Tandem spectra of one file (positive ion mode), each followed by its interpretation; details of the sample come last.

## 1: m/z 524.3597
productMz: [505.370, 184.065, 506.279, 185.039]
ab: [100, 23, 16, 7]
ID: Best ion formula, uncertain: C26H53NO7P+. What was isolated is the M+2 isotope of that ion. Retention 7.7 min.

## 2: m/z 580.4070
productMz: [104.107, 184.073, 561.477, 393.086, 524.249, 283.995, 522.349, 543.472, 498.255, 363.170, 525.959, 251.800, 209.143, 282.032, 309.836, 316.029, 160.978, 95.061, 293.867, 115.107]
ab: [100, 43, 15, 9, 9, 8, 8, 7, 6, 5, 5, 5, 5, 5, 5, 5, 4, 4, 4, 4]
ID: Best ion formula, uncertain: C28H59N3O7P+. A better scan would help confirm this. Retention 7.7 min.
Peak assignments: m/z 104.107 C5H14NO+; m/z 184.073 C5H15NO4P+

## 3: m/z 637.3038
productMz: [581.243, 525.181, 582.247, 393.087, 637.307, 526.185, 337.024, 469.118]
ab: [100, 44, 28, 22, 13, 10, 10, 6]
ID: Best ion formula, uncertain: C33H51O8P2+. Retention 7.7 min.
Candidates for C33H50O8P2 [M+H]+, with the chance of each: CC(C)(C)c1ccc(OP2(=O)OCC3(CO2)COP(=O)(Oc2ccc(C(C)(C)C)cc2C(C)(C)C)OC3)c(C(C)(C)C)c1, p=0.47; other, p=0.53
Peak assignments: m/z 337.024 C11H15O8P2+; m/z 393.087 C15H23O8P2+; m/z 469.118 C21H27O8P2+ loss of C12H24; m/z 525.181 C25H35O8P2+ loss of C8H16; m/z 581.243 C29H43O8P2+ loss of C4H8; m/z 637.307 precursor

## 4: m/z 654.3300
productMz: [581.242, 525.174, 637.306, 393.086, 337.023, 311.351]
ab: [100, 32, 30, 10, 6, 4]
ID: Best ion formula, uncertain: C33H54NO8P2+. This spectrum alone may not be enough to confirm it. Retention 7.8 min.
Candidates for C33H50O8P2 [M+NH4]+, with the chance of each: CC(C)(C)c1ccc(OP2(=O)OCC3(CO2)COP(=O)(Oc2ccc(C(C)(C)C)cc2C(C)(C)C)OC3)c(C(C)(C)C)c1, p=0.34; other, p=0.66
Peak assignments: m/z 337.023 C11H15O8P2+; m/z 393.086 C15H23O8P2+; m/z 581.242 C29H43O8P2+ loss of C4H11N; m/z 637.306 C33H51O8P2+ loss of NH3

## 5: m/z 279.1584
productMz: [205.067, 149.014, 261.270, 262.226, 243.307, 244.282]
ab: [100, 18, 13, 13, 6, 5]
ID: Ion formula C16H23O4+; adduct and structure open. A better scan would help confirm this. Much of the strong signal is not assigned to this ion. Retention 8.0 min.

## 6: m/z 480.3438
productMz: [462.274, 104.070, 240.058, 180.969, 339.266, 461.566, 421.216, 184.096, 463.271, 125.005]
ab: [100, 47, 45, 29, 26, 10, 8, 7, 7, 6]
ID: Best ion formula, uncertain: C24H51NO6P+. A better scan would help confirm this. Retention 8.1 min.

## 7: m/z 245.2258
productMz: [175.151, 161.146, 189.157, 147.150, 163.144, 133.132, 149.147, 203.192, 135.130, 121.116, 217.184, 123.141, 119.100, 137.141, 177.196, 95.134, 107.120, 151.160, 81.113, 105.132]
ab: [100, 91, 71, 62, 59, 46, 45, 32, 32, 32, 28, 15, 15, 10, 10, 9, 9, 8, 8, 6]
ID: Best ion formula, uncertain: C18H29+. May be an in-source fragment. Much of the strong signal is not assigned to this ion. Retention 8.2 min.

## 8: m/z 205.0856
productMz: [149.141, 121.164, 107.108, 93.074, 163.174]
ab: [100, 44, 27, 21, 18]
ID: Ion formula C12H13O3+; adduct and structure open. A better scan would help confirm this. Much of the strong signal is not assigned to this ion. Retention 8.3 min.

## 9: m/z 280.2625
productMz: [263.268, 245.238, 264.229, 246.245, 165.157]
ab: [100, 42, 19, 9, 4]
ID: Ion formula C18H34NO+; adduct and structure open. A better scan would help confirm this. Much of the strong signal is not assigned to this ion. Retention 8.3 min.

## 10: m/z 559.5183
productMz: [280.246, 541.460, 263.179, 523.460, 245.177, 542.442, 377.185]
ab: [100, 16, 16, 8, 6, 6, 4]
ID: Best ion formula, uncertain: C36H67N2O2+. A better scan would help confirm this. Much of the strong signal is not assigned to this ion. Retention 8.5 min.

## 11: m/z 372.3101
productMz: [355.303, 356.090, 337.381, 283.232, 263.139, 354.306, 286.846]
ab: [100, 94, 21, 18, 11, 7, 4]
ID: Best ion formula, uncertain: C21H42NO4+. A better scan would help confirm this. Much of the strong signal is not assigned to this ion. Retention 8.5 min.

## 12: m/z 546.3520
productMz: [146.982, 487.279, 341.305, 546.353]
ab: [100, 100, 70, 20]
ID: Probably LPC 18:0, C26H54NO7P, as [M+Na]+. Retention 8.6 min.
Peak assignments: m/z 146.982 C2H5NaO4P+; m/z 341.305 C21H41O3+; m/z 487.279 C23H45NaO7P+ loss of C3H9N; m/z 546.353 precursor

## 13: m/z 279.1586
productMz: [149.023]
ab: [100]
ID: C16H23O4+; most likely C16H22O4 as [M+H]+. No structure assigned. Likely class: Benzene and substituted derivatives. Retention 8.8 min.
Candidates for C16H22O4 [M+H]+, with the chance of each: Dibutyl phthalate, CCCCOC(=O)c1ccccc1C(=O)OCCCC, p=0.30; Diisobutyl phthalate, CC(C)COC(=O)c1ccccc1C(=O)OCC(C)C, p=0.07; MEHP, CCCCC(CC)COC(=O)c1ccccc1C(=O)O, p=0.05; other, p=0.58
Peak assignments: m/z 149.023 C8H5O3+ loss of C8H18O

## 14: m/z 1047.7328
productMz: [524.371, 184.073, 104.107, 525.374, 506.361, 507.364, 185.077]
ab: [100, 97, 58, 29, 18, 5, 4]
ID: Ion formula C52H109N2O14P2+; adduct and structure open. Likely class: Glycerophospholipids. Retention 9.0 min.
Peak assignments: m/z 104.107 C5H14NO+; m/z 184.073 C5H15NO4P+; m/z 506.361 C26H53NO6P+

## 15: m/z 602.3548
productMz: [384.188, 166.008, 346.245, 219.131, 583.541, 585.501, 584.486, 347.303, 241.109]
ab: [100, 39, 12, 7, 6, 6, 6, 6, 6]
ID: [M+Na]+ of C34H49N3O5, probably Cn1c(=O)n(Cc2cc(C(C)(C)C)c(O)c(C(C)(C)C)c2)c(=O)n(Cc2cc(C(C)(C)C)c(O)c(C(C)(C)C)c2)c1=O. Likely class: Benzene and substituted derivatives. A better scan would help confirm this. Retention 9.2 min.
Candidates for C34H49N3O5 [M+Na]+, with the chance of each: Cn1c(=O)n(Cc2cc(C(C)(C)C)c(O)c(C(C)(C)C)c2)c(=O)n(Cc2cc(C(C)(C)C)c(O)c(C(C)(C)C)c2)c1=O, p=0.73; other, p=0.27
Peak assignments: m/z 346.245 C18H33N3NaO2+; m/z 347.303 C20H40N2NaO+; m/z 384.188 C19H27N3NaO4+

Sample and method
Source: Homo sapiens
Material: plasma
Method: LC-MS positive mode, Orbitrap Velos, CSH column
Extract: modified Folch chloroform/methanol
Dataset: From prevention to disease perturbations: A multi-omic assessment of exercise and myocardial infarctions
